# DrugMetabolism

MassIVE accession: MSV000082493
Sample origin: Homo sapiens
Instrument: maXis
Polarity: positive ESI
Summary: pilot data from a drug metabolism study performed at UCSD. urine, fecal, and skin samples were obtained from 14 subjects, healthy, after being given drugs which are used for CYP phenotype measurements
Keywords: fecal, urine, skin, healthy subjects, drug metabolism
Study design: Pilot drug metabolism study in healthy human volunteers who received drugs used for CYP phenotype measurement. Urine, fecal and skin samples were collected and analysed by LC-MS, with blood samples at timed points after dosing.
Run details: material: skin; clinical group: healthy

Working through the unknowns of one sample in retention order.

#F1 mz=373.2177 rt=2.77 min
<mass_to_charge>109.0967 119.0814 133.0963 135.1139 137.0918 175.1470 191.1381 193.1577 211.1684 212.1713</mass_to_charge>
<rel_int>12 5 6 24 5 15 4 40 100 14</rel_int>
C19H33O7+; most likely C19H32O7 as [M+H]+. No structure assigned. This scan alone may not settle the call.
Peak formulas, by exact mass: 175.1470 C13H19+ (C6H14O7 lost); 193.1577 C13H21O+ (C6H12O6 lost); 211.1684 C13H23O2+ (C6H10O5 lost)

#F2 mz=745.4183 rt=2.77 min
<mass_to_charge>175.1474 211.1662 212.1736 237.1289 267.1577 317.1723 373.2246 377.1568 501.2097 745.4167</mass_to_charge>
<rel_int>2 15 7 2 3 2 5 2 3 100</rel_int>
[M+Na]+ of C32H66O17, probably HO-PEG16-OH, OCCOCCOCCOCCOCCOCCOCCOCCOCCOCCOCCOCCOCCOCCOCCOCCO. This ion alone may not settle the call.
Peak formulas, by exact mass: 175.1474 C13H19+; 501.2097 C18H38NaO14+; 745.4167 C32H66NaO17+ precursor

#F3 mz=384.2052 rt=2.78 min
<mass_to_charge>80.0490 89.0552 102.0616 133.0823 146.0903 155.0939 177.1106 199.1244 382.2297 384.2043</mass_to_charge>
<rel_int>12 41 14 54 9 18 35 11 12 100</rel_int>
Tentative composition C19H30NO7+. This spectrum alone may not be enough to confirm it.

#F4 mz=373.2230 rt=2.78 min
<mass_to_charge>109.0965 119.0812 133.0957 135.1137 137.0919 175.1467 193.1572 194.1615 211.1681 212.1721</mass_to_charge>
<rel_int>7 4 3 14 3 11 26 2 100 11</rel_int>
Tentative composition C19H33O7+. This scan alone may not settle the call.
Peak formulas, by exact mass: 175.1467 C13H19+ (C6H14O7 lost); 193.1572 C13H21O+ (C6H12O6 lost); 211.1681 C13H23O2+ (C6H10O5 lost)

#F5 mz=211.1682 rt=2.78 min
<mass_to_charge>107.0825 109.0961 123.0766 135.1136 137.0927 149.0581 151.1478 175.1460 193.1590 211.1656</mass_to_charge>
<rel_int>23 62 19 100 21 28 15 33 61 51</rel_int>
Neutral losses: 2 H2O to 175.1460, C2H4O2 to 151.1478. Fragments with one fitting formula: 151.1478 C11H19+.

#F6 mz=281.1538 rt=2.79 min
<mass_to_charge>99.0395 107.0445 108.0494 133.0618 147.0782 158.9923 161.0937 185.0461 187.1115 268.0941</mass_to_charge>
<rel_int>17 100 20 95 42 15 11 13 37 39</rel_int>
Ion formula C19H21O2+; adduct and structure open. This ion alone may not settle the call. Some main peaks are unassigned, so the spectrum may be mixed.

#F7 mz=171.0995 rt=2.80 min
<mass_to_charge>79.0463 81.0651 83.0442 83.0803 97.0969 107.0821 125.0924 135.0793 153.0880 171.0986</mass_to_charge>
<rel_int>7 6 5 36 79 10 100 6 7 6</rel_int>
Ion formula C9H15O3+; adduct and structure open. This scan alone may not settle the call. Some main peaks are unassigned, so the spectrum may be mixed.

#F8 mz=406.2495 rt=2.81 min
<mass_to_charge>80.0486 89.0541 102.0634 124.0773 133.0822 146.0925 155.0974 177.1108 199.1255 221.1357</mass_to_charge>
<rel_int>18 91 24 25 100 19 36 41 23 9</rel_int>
No annotation.

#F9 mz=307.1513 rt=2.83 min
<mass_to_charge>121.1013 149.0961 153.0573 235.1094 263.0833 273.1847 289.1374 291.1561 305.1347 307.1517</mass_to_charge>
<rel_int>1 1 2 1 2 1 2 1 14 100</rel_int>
Tentative composition C15H24NaO5+.

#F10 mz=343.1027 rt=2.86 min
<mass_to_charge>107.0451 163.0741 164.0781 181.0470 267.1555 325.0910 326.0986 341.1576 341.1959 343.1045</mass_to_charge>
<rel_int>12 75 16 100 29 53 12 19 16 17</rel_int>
Tentative composition C15H19O9+. This scan alone may not settle the call.
Peak formulas, by exact mass: 163.0741 C10H11O2+ (C5H8O7 lost); 181.0470 C9H9O4+ (C6H10O5 lost); 325.0910 C15H17O8+ (H2O lost); 343.1045 C15H19O9+ precursor

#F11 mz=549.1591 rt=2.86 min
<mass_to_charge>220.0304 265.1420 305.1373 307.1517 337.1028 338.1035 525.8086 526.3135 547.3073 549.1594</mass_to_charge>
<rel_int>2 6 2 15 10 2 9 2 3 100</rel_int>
Tentative composition C24H30NaO13+. This ion alone may not settle the call.
Peak formulas, by exact mass: 337.1028 C18H18NaO5+; 549.1594 C24H30NaO13+ precursor

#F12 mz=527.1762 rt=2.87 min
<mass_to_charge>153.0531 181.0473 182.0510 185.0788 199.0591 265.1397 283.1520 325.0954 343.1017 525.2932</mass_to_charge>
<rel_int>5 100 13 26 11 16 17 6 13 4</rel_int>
Tentatively COc1cc(C(=O)OCC2OC(Oc3cc(OC)c(OC)c(OC)c3)C(O)C(O)C2O)cc(OC)c1O or a related isomer (C24H30O13, [M+H]+). Likely class: Tannins.
Peak formulas, by exact mass: 153.0531 C8H9O3+; 181.0473 C9H9O4+; 185.0788 C9H13O4+; 199.0591 C9H11O5+; 265.1397 C15H21O4+; 283.1520 C15H23O5+; 343.1017 C15H19O9+ (C9H12O4 lost)
Ranked candidates for C24H30O13 [M+H]+: COc1cc(C(=O)OCC2OC(Oc3cc(OC)c(OC)c(OC)c3)C(O)C(O)C2O)cc(OC)c1O (12%); COc1cc(OC)c(OC2OC(COC(=O)c3cc(OC)c(O)c(OC)c3)C(O)C(O)C2O)c(OC)c1 (in silico) (4%); other (84%)

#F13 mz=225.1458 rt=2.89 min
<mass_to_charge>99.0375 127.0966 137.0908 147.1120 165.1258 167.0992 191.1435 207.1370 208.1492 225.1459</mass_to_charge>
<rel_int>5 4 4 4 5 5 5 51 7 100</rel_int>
C13H21O3+; most likely C13H20O3 as [M+H]+. No structure assigned. This scan alone may not settle the call.
Peak formulas, by exact mass: 165.1258 C11H17O+ (C2H4O2 lost); 207.1370 C13H19O2+ (H2O lost); 225.1459 C13H21O3+ precursor

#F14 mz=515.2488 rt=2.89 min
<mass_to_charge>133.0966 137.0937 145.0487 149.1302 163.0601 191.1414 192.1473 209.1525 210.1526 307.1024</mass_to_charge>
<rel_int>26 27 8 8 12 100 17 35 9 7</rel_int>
Ion formula C25H39O11+; adduct and structure open. This scan alone may not settle the call.
Peak formulas, by exact mass: 145.0487 C6H9O4+; 149.1302 C11H17+; 163.0601 C6H11O5+; 191.1414 C13H19O+; 209.1525 C13H21O2+; 307.1024 C12H19O9+

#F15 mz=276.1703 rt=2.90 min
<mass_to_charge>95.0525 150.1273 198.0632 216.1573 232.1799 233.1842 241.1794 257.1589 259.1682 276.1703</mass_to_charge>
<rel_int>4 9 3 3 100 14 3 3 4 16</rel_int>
Ion formula C15H22N3O2+; adduct and structure open. This scan alone may not settle the call.
Peak formulas, by exact mass: 150.1273 C10H16N+ (C5H6N2O2 lost); 232.1799 C14H22N3+ (CO2 lost); 276.1703 C15H22N3O2+ precursor
Ranked candidates for C15H21N3O2 [M+H]+: CCCCCc1cccn1C(Cc1cnc[nH]1)C(=O)O (in silico) (10%); other (90%)
